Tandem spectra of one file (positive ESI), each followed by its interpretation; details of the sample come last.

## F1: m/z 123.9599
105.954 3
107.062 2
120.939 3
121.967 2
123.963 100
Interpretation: Reads as inorganic or metal-containing ion. Elutes at 10.4 min.

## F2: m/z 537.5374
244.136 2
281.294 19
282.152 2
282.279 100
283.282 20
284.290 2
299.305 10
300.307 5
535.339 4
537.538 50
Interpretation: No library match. Ranked ion formulas (unconfirmed): C34H69N2O2+ (32% of fragment height). Elutes at 10.5 min.

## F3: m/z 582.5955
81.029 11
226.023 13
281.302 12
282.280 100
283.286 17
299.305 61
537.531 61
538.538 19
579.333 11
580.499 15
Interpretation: Ion formula probably C36H76N3O2+. A better scan would help confirm this. Elutes at 10.5 min.

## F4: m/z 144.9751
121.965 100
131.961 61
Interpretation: Reads as inorganic or metal-containing ion. A better scan would help confirm this. Elutes at 10.5 min.

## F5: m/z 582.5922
147.091 7
148.123 8
281.299 13
282.279 100
284.282 8
299.304 42 C18H39N2O+
300.311 19
537.531 30 C34H69N2O2+ (loss of C2H7N)
538.551 28 C35H72NO2+ (loss of CH4N2)
579.368 9
Interpretation: Ion formula probably C36H76N3O2+. A better scan would help confirm this. Elutes at 10.5 min.

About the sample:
Species: Homo sapiens
Acquired on: maXis impact HD
Preparation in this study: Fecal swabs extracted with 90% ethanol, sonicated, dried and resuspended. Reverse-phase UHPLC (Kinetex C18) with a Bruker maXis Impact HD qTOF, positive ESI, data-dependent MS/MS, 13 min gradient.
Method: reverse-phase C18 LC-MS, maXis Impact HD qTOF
Extract: 90% ethanol-water
Material: stool (fecal swab)
Study: American Gut Phase 1 - Metabolomics
Accession: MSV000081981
